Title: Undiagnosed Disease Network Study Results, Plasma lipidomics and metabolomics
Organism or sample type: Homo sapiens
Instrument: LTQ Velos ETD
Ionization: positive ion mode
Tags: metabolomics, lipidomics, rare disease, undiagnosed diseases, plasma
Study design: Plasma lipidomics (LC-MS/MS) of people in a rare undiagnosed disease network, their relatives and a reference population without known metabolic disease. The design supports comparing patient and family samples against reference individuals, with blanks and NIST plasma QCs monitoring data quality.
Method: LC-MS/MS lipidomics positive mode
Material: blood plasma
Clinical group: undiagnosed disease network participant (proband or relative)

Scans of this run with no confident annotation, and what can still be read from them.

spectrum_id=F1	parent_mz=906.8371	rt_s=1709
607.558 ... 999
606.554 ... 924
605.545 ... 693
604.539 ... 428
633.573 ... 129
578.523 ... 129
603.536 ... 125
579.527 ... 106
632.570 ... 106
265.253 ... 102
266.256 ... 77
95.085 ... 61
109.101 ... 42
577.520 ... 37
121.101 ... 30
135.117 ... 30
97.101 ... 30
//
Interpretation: Best ion formula, uncertain: C57H110NO6+. What was isolated is the M+2 isotope of that ion.

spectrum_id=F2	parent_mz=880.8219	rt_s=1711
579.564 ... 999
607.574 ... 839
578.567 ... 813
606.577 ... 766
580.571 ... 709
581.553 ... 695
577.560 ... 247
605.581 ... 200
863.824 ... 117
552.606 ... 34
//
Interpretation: Ion formula C55H108NO6+; adduct and structure open. What was isolated is the M+2 isotope of that ion.

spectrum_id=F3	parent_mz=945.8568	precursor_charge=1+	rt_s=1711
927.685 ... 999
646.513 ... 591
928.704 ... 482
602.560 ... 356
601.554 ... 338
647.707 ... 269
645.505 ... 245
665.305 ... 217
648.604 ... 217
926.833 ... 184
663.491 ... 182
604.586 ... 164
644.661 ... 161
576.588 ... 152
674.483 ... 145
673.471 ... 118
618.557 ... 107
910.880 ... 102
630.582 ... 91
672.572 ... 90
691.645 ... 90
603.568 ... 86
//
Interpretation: Best ion formula, uncertain: C59H113N2O6+. This ion alone may not settle the call.

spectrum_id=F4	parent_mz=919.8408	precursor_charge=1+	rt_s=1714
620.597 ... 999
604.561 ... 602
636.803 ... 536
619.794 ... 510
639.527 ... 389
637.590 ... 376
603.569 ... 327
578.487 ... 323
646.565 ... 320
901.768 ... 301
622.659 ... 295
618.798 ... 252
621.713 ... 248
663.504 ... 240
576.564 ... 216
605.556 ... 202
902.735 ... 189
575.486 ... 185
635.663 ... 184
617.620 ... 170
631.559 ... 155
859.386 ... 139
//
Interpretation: Best ion formula, uncertain: C57H111N2O6+. This ion alone may not settle the call.

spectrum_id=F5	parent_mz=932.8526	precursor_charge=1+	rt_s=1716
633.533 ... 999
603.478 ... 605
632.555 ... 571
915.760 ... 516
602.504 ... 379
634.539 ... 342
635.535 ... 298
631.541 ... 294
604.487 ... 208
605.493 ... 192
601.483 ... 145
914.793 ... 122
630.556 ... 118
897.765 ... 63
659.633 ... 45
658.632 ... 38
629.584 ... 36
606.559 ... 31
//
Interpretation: Best ion formula, uncertain: C59H112NO6+. What was isolated is the M+2 isotope of that ion.

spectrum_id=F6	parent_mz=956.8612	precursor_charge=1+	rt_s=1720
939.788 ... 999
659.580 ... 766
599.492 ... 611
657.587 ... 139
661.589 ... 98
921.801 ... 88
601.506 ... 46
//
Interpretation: Ion formula C61H114NO6+; adduct and structure open.

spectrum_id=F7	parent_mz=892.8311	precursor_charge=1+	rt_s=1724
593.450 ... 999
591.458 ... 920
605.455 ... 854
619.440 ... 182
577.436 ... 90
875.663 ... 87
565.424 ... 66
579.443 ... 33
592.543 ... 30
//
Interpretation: Best ion formula, uncertain: C56H110NO6+. Some main peaks are unassigned, so the spectrum may be mixed.

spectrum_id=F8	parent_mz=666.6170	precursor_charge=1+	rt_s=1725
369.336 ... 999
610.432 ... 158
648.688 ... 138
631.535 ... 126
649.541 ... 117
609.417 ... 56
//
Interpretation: Best ion formula, uncertain: C45H80NO2+. A better scan would help confirm this.
